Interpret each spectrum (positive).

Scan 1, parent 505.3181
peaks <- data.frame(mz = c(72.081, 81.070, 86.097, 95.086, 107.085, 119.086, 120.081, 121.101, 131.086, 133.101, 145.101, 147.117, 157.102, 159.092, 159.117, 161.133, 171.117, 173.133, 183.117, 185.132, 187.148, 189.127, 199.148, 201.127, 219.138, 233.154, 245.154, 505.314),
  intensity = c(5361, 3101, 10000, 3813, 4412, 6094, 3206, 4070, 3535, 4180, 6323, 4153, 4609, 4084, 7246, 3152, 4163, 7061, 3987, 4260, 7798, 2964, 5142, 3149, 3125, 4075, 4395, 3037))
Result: By mass alone: 173.133 C13H17+, 161.133 C12H17+, 159.117 C12H15+, 157.102 C12H13+, 147.117 C11H15+, 145.101 C11H13+, 133.101 C10H13+, 131.086 C10H11+, 121.101 C9H13+, 120.081 C8H10N+, 119.086 C9H11+, 107.085 C8H11+, 95.086 C7H11+, 86.097 C5H12N+, 81.070 C6H9+, 72.081 C4H10N+. Tentative formulas, best first: C30H41N4O3+ (100% of fragment height). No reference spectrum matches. Elutes at 3.4 min.

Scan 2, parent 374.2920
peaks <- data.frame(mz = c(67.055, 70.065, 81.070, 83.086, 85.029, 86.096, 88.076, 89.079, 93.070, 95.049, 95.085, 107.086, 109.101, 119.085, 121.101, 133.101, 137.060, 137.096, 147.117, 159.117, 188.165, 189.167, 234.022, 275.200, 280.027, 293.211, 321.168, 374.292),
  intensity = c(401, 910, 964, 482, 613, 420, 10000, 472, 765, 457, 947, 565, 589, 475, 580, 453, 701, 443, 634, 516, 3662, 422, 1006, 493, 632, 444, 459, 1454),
  label = c("C5H7+", "C4H8N+", "C6H9+", "C6H11+", "C4H5O2+", "C5H12N+", "C4H10NO+", NA, "C7H9+", "C6H7O+", "C7H11+", "C8H11+", "C8H13+", "C9H11+", "C9H13+", "C10H13+", "C8H9O2+", "C9H13O+", "C11H15+", "C12H15+", "C10H22NO2+", NA, NA, "C18H27O2+ (loss of C2H13NO3)", NA, "C18H29O3+ (loss of C2H11NO2)", NA, "C20H40NO5+ (precursor)"))
Result: Best ion formula, uncertain: C20H40NO5+. A better scan would help confirm this. Elutes at 3.4 min.

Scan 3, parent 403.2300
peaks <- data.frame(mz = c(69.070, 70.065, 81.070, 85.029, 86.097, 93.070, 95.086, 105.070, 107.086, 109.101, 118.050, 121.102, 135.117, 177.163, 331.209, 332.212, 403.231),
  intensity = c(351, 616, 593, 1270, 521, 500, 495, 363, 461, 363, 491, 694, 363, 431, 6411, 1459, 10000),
  label = c("C5H9+", NA, "C6H9+", "C4H5O2+", NA, "C7H9+", "C7H11+", "C8H9+", "C8H11+", "C8H13+", NA, "C9H13+", "C10H15+", "C13H21+", NA, NA, "C18H36NaO8+ (precursor)"))
Result: Ion C18H36NaO8+, likely [M+Na]+ of C18H36O8; structure open. A better scan would help confirm this. Elutes at 3.4 min.
Chance of each structure for C18H36O8 [M+Na]+: CCC(C)COCCOCCOCCOCCOCCOCCC(=O)O, p=0.27; CCCCCOCCOCCOCCOCCOCCOCCC(=O)O, p=0.24; something else, p=0.49

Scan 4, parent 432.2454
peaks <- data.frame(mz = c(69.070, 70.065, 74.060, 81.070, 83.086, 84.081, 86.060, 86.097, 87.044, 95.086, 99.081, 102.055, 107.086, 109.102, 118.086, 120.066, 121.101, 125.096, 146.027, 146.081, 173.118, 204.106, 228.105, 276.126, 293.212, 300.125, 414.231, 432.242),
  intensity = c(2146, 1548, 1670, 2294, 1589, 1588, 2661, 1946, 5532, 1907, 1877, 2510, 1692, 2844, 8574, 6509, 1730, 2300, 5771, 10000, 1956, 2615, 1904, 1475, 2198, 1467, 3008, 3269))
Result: By mass alone: 146.081 C6H12NO3+, 121.101 C9H13+, 120.066 C4H10NO3+, 118.086 C5H12NO2+, 109.102 C8H13+, 107.086 C8H11+, 102.055 C4H8NO2+, 95.086 C7H11+, 87.044 C4H7O2+, 86.097 C5H12N+, 86.060 C4H8NO+, 84.081 C5H10N+, 83.086 C6H11+, 81.070 C6H9+, 74.060 C3H8NO+, 70.065 C4H8N+, 69.070 C5H9+. No formula scored well. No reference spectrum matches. Elutes at 3.4 min.

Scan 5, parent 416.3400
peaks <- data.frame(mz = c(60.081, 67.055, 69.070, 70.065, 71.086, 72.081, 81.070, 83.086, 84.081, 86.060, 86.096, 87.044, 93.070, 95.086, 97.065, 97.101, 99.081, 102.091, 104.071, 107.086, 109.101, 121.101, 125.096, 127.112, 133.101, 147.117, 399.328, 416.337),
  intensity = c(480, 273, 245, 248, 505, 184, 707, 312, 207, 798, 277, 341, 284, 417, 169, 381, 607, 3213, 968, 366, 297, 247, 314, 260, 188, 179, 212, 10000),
  label = c("C3H10N+", "C5H7+", "C5H9+", "C4H8N+", "C5H11+", "C4H10N+", "C6H9+", "C6H11+", "C5H10N+", "C4H8NO+", "C5H12N+", "C4H7O2+", "C7H9+", "C7H11+", "C6H9O+", "C7H13+", "C6H11O+", "C5H12NO+", "C4H10NO2+", "C8H11+", "C8H13+", "C9H13+", "C8H13O+", "C8H15O+", "C10H13+", "C11H15+", NA, "C23H46NO5+ (precursor)"))
Result: Best ion formula, uncertain: C23H46NO5+. A better scan would help confirm this. Elutes at 3.4 min.

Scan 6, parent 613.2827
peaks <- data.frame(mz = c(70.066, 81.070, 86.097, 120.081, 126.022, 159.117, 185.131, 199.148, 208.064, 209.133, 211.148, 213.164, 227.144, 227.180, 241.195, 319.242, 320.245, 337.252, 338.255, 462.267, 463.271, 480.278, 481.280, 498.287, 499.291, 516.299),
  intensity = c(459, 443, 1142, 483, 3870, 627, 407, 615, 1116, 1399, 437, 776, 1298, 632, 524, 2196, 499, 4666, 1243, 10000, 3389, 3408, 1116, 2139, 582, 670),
  label = c("C4H8N+", "C6H9+", "C5H12N+", "C8H10N+", "C2H8NO3S+", "C12H15+", "C14H17+", "C15H19+", "C7H14NO4S+", NA, "C16H19+", "C16H21+", "C16H19O+", "C17H23+", "C18H25+", NA, NA, NA, NA, NA, NA, NA, NA, NA, NA, "C26H46NO7S+ (loss of H3NO3S)"))
Result: Tentatively 3-Sulfocholyltaurine, CC(CCC(=O)NCCS(=O)(=O)O)C1CCC2C3C(O)CC4CC(OS(=O)(=O)O)CCC4(C)C3CC(O)C12C or a related isomer (C26H45NO10S2, [M+NH4]+). Elutes at 3.5 min.
Chance of each structure for C26H45NO10S2 [M+NH4]+: 3-Sulfocholyltaurine, CC(CCC(=O)NCCS(=O)(=O)O)C1CCC2C3C(O)CC4CC(OS(=O)(=O)O)CCC4(C)C3CC(O)C12C, p=0.28; CC(CCC(=O)NCCS(=O)(=O)O)C1CCC2C3C(OS(=O)(=O)O)CC4CC(O)CCC4(C)C3CC(O)C12C, p=0.14; CC(CCC(=O)NCCS(=O)(=O)O)C1CCC2C3C(O)CC4CC(O)CCC4(C)C3CC(OS(=O)(=O)O)C12C (in silico), p=0.03; something else, p=0.55

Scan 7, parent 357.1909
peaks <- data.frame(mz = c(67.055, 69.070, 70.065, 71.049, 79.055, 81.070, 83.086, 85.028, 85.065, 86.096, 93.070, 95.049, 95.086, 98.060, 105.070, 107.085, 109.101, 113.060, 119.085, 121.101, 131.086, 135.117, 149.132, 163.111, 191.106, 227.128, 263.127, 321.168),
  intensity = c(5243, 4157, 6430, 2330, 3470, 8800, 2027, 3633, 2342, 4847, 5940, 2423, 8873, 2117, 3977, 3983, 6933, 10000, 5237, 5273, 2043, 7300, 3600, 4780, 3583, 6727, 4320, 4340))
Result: Losses from the precursor: 2 H2O to 321.168. By mass alone: 149.132 C11H17+, 135.117 C10H15+, 131.086 C10H11+, 121.101 C9H13+, 119.085 C9H11+, 109.101 C8H13+, 107.085 C8H11+, 105.070 C8H9+, 95.086 C7H11+, 93.070 C7H9+, 86.096 C5H12N+, 85.028 C4H5O2+, 83.086 C6H11+, 81.070 C6H9+, 79.055 C6H7+, 70.065 C4H8N+, 69.070 C5H9+, 67.055 C5H7+. No formula scored well. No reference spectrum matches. Elutes at 3.4 min.

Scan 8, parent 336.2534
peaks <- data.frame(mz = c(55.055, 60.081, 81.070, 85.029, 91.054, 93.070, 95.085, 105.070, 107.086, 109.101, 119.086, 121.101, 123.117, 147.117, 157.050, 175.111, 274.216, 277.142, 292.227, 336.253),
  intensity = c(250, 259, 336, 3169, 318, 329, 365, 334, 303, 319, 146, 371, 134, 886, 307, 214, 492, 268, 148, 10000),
  label = c("C4H7+", "C3H10N+", "C6H9+", "C4H5O2+", "C7H7+", "C7H9+", "C7H11+", "C8H9+", "C8H11+", "C8H13+", "C9H11+", "C9H13+", "C9H15+", "C11H15+", NA, "C12H15O+", "C18H28NO+ (loss of C2H6O2)", NA, "C18H30NO2+ (loss of C2H4O)", "C20H34NO3+ (precursor)"))
Result: Best ion formula, uncertain: C20H34NO3+. Elutes at 3.4 min.

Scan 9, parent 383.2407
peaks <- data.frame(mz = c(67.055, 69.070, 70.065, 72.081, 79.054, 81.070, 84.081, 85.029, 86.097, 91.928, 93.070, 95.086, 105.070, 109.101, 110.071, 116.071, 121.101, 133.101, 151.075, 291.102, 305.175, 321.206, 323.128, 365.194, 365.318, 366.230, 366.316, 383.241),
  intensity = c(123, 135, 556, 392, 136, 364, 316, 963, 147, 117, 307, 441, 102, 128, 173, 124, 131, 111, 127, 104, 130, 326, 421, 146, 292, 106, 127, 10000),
  label = c("C5H7+", "C5H9+", "C4H8N+", "C4H10N+", "C6H7+", "C6H9+", "C5H10N+", "C4H5O2+", "C5H12N+", NA, "C7H9+", "C7H11+", "C8H9+", "C8H13+", "C5H8N3+", "C5H10NO2+", "C9H13+", "C10H13+", "C9H11O2+", NA, NA, NA, NA, NA, NA, NA, NA, "C17H31N6O4+ (precursor)"))
Result: Best ion formula, uncertain: C17H31N6O4+. The call may need more than this one scan. Elutes at 3.4 min.

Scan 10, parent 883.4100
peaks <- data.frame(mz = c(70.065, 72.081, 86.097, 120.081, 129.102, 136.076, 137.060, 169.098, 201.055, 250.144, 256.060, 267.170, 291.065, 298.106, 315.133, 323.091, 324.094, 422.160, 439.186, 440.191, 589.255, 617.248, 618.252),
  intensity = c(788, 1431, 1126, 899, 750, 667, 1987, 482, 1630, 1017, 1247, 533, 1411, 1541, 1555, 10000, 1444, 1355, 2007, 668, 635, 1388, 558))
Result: By mass alone: 120.081 C8H10N+, 86.097 C5H12N+, 72.081 C4H10N+, 70.065 C4H8N+. No formula scored well. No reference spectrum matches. Elutes at 3.4 min.

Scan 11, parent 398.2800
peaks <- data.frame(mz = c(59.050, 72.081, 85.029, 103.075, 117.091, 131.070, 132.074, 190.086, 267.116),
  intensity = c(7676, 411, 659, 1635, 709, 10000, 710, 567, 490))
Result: By mass alone: 85.029 C4H5O2+, 59.050 C3H7O+. No formula scored well. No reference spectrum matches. Elutes at 3.4 min.

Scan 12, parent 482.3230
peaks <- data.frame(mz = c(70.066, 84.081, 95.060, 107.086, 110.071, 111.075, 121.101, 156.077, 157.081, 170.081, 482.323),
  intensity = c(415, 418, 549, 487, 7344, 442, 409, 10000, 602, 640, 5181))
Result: By mass alone: 95.060 C5H7N2+. Tentative formulas, best first: C25H44N3O6+ (92% of fragment height). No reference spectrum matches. Elutes at 3.5 min.

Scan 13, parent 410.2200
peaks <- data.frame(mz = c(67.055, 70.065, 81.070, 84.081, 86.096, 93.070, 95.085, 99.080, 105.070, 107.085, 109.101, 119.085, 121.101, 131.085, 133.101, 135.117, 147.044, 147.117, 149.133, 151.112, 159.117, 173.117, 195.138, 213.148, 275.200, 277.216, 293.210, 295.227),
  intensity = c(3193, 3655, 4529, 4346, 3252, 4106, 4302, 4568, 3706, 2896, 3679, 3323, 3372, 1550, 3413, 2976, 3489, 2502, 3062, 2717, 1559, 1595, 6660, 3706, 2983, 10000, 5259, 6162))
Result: By mass alone: 159.117 C12H15+, 149.133 C11H17+, 147.117 C11H15+, 135.117 C10H15+, 133.101 C10H13+, 131.085 C10H11+, 121.101 C9H13+, 119.085 C9H11+, 109.101 C8H13+, 107.085 C8H11+, 105.070 C8H9+, 95.085 C7H11+, 93.070 C7H9+, 86.096 C5H12N+, 84.081 C5H10N+, 81.070 C6H9+, 70.065 C4H8N+, 67.055 C5H7+. Tentative formulas, best first: C21H32NO7+ (100% of fragment height). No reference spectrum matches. Elutes at 3.5 min.

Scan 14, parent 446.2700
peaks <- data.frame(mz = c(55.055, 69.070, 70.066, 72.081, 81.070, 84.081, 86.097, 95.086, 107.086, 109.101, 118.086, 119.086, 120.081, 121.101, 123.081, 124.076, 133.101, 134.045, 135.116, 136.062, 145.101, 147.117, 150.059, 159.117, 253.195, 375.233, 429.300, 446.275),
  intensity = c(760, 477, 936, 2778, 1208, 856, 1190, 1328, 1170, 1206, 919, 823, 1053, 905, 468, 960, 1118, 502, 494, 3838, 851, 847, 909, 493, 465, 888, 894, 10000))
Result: By mass alone: 159.117 C12H15+, 147.117 C11H15+, 145.101 C11H13+, 133.101 C10H13+, 121.101 C9H13+, 120.081 C8H10N+, 119.086 C9H11+, 118.086 C5H12NO2+, 109.101 C8H13+, 107.086 C8H11+, 95.086 C7H11+, 86.097 C5H12N+, 84.081 C5H10N+, 81.070 C6H9+, 72.081 C4H10N+, 70.066 C4H8N+, 69.070 C5H9+, 55.055 C4H7+. No formula scored well. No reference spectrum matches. Elutes at 3.5 min.

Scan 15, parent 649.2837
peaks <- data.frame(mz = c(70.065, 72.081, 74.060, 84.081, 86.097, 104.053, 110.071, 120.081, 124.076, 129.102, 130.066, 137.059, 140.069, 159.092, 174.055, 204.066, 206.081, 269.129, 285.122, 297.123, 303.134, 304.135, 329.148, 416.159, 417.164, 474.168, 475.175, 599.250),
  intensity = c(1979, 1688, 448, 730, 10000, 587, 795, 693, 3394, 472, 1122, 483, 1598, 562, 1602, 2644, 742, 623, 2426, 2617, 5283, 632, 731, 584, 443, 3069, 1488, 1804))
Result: By mass alone: 130.066 C9H8N+, 120.081 C8H10N+, 86.097 C5H12N+, 84.081 C5H10N+, 72.081 C4H10N+, 70.065 C4H8N+. No formula scored well. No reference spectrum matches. Elutes at 3.4 min.

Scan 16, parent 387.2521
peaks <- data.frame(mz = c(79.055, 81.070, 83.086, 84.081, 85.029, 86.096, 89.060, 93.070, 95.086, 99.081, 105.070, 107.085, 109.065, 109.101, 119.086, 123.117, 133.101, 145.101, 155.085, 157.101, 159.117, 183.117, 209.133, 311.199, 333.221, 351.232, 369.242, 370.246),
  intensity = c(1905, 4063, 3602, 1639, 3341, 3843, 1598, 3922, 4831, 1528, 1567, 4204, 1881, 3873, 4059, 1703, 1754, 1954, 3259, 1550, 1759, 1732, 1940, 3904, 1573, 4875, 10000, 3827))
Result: Losses from the precursor: H2O to 369.242, 2 H2O to 351.232, 3 H2O to 333.221. By mass alone: 159.117 C12H15+, 157.101 C12H13+, 155.085 C12H11+, 145.101 C11H13+, 133.101 C10H13+, 123.117 C9H15+, 119.086 C9H11+, 109.101 C8H13+, 107.085 C8H11+, 105.070 C8H9+, 95.086 C7H11+, 93.070 C7H9+, 89.060 C4H9O2+, 86.096 C5H12N+, 85.029 C4H5O2+, 84.081 C5H10N+, 83.086 C6H11+, 81.070 C6H9+, 79.055 C6H7+. No formula scored well. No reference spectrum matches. Elutes at 3.5 min.

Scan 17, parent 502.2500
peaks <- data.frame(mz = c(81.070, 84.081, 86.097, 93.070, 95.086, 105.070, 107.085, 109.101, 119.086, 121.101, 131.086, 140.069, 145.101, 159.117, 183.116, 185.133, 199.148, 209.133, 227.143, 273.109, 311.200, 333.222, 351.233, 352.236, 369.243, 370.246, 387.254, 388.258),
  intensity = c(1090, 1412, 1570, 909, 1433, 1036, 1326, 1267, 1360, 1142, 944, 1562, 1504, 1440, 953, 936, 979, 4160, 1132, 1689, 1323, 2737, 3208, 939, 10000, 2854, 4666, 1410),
  label = c("C6H9+", NA, NA, "C7H9+", "C7H11+", "C8H9+", "C8H11+", "C8H13+", "C9H11+", "C9H13+", "C10H11+", NA, "C11H13+", "C12H15+", "C14H15+", "C14H17+", "C15H19+", "C16H17+", "C16H19O+", NA, "C21H27O2+", NA, "C21H35O2S+", NA, NA, NA, "C21H39O4S+", NA))
Result: Ion C24H40NO8S+, likely [M+NH4]+ of C24H36O8S; structure open. Elutes at 3.5 min.

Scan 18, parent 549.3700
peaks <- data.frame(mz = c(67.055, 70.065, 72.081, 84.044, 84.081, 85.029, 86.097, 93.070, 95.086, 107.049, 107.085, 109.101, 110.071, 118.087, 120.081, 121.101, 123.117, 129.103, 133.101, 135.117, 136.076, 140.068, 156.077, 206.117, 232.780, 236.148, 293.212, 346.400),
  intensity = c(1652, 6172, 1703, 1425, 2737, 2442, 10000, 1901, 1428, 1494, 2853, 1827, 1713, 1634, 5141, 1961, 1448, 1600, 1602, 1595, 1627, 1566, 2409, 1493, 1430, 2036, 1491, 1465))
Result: By mass alone: 135.117 C10H15+, 133.101 C10H13+, 129.103 C6H13N2O+, 123.117 C9H15+, 121.101 C9H13+, 120.081 C8H10N+, 118.087 C5H12NO2+, 109.101 C8H13+, 107.085 C8H11+, 95.086 C7H11+, 93.070 C7H9+, 86.097 C5H12N+, 85.029 C4H5O2+, 84.081 C5H10N+, 84.044 C4H6NO+, 72.081 C4H10N+, 70.065 C4H8N+, 67.055 C5H7+. No formula scored well. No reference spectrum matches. Elutes at 3.5 min.

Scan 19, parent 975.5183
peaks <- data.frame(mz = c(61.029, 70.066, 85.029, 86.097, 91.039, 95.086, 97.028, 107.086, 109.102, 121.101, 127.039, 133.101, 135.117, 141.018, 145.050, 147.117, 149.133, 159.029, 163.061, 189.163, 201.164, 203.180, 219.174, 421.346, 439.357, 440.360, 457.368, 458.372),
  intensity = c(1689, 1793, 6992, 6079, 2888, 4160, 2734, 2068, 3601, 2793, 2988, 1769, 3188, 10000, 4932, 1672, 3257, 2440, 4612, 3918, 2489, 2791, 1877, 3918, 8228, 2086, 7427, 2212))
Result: By mass alone: 149.133 C11H17+, 147.117 C11H15+, 135.117 C10H15+, 133.101 C10H13+, 121.101 C9H13+, 109.102 C8H13+, 107.086 C8H11+, 95.086 C7H11+, 91.039 C3H7O3+, 86.097 C5H12N+, 85.029 C4H5O2+, 70.066 C4H8N+, 61.029 C2H5O2+. No formula scored well. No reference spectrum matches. Elutes at 3.4 min.

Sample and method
Organism or sample type: Mus musculus
MS platform: Q Exactive
Preparation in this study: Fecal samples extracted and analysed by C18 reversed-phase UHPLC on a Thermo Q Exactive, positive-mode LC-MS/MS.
Material: feces
Time: day 4 of sleep disruption
Latitude and longitude as deposited: 42.06 N, 87.67 W
Treatment: sleep disruption
Strain: C57BL/6N
Method: C18 RP UHPLC, Q Exactive, positive mode
Medium: regular chow diet
Dataset: ONR MouseStudy
Keywords: Sleep Disruption
